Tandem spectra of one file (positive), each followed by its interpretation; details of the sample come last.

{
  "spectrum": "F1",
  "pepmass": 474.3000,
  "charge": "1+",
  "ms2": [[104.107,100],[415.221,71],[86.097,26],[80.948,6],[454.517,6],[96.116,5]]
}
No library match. Formula: undetermined. Small ions: 104.107 C5H14NO+, 86.097 C5H12N+. Observed at 347 s.

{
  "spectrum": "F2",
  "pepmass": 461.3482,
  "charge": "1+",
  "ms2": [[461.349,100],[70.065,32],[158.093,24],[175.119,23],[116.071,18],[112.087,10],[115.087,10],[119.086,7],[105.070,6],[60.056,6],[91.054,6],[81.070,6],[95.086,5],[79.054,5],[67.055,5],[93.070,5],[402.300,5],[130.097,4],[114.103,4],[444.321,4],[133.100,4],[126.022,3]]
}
Likely the lipid FA 20:4 amide of arginine (C26H44N4O3, [M+H]+). Confidence 0.79. Observed at 349 s.
Assigned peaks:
  67.055 = C5H7+
  70.065 = C4H8N+
  79.054 = C6H7+
  81.070 = C6H9+
  91.054 = C7H7+
  93.070 = C7H9+
  95.086 = C7H11+
  105.070 = C8H9+
  112.087 = C5H10N3+
  114.103 = C5H12N3+
  115.087 = C5H11N2O+
  116.071 = C5H10NO2+
  119.086 = C9H11+
  130.097 = C5H12N3O+
  133.100 = C10H13+
  158.093 = C6H12N3O2+
  175.119 = C6H15N4O2+
  402.300 = C25H40NO3+ loss of CH5N3
  444.321 = C26H42N3O3+ loss of NH3
  461.349 = C26H45N4O3+ (precursor)

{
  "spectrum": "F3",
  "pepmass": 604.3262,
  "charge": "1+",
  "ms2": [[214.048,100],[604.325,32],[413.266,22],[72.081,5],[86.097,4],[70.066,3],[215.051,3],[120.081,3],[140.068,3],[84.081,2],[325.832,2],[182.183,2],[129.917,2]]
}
Likely formula C34H47NO7 ([M+Na]+, ion C34H47NNaO7+). Confidence 0.83. Observed at 349 s.
Chance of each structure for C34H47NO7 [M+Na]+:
  0.17 CC(CCC(=O)O)C1CCC2C3C(O)CC4CC(OC(=O)CC5C(=O)Nc6ccccc65)CCC4(C)C3CC(O)C12C (in silico)
  0.83 other
Assigned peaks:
  72.081 = C4H10N+
  214.048 = C10H9NNaO3+
  413.266 = C24H38NaO4+ loss of C10H9NO3
  604.325 = C34H47NNaO7+ (precursor)

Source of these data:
Organism: Mus musculus
Mass spectrometer: Q Exactive
Method: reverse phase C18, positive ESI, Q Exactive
Extract: methanol-water (1:1)
Material: caecum
Dataset: ABX 3D Mouse Plates 1-16
